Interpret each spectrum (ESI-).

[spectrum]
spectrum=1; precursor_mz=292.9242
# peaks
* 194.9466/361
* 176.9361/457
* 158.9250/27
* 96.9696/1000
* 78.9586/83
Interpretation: Likely inorganic or metal-containing ion.

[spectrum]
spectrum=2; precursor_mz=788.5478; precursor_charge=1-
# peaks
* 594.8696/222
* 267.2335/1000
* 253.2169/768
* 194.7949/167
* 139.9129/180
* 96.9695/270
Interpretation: Tentative composition C42H79NO10P-.
Fragment ions: 96.9695 H2O4P-; 253.2169 C16H29O2-; 267.2335 C17H31O2-

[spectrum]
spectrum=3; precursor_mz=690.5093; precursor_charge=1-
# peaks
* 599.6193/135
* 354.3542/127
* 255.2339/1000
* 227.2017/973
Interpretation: Likely formula C37H74NO8P ([M-H]-, ion C37H73NO8P-). Class: Glycerophospholipids.
Possible structures for C37H74NO8P [M-H]- (probability): CCCCCCCCCCCCCCCC(=O)OCC(COP(=O)(O)OCCN(C)C)OC(=O)CCCCCCCCCCCCC 0.30; CCCCCCCCCCCCCCCC(=O)OC(COC(=O)CCCCCCCCCCCCC)COP(=O)(O)OCCN(C)C 0.24; CCCCCCCCCCCCCC(=O)OCC(COP(=O)(OCC)OCCN(C)C)OC(=O)CCCCCCCCCCCCC 0.04; something else 0.42
Fragment ions: 227.2017 C14H27O2-; 255.2339 C16H31O2-

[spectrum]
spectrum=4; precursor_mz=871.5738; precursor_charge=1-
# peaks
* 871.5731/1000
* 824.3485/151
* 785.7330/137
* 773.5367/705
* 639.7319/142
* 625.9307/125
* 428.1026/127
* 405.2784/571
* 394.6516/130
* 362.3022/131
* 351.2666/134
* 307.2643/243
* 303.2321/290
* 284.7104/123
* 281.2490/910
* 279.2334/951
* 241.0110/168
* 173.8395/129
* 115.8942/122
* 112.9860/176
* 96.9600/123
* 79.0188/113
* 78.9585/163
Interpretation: Likely formula C47H85O12P ([M-H]-, ion C47H84O12P-). Class: Glycerophospholipids.
Fragment ions: 78.9585 O3P-; 79.0188 C5H3O-; 279.2334 C18H31O2-; 281.2490 C18H33O2-; 303.2321 C20H31O2-; 307.2643 C20H35O2-; 351.2666 C18H40O4P-; 405.2784 C21H42O5P-; 773.5367 C42H78O10P- (C5H6O2 lost); 871.5731 precursor

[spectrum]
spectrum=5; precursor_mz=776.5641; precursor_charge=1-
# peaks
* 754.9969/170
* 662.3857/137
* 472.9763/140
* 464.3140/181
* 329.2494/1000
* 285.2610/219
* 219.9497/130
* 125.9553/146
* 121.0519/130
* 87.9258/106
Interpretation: Probably PE O-40:6, C45H80NO7P, as [M-H]-. A better scan would help confirm this.
Fragment ions: 329.2494 C22H33O2-; 464.3140 C23H47NO6P-

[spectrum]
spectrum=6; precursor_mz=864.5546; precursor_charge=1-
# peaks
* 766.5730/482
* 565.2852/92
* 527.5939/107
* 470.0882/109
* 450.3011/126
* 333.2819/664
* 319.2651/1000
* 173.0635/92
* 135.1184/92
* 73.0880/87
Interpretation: Precursor loses H3PO4 to 766.5730.

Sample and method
Species: Homo sapiens
Mass spectrometer: Thermo Q Exactive Orbitrap
Extract: butanol-methanol (1:1)
Method: negative polarity, reversed-phase C18
Material: LNCaP AI cells
Strain: LNCaP AI
Sample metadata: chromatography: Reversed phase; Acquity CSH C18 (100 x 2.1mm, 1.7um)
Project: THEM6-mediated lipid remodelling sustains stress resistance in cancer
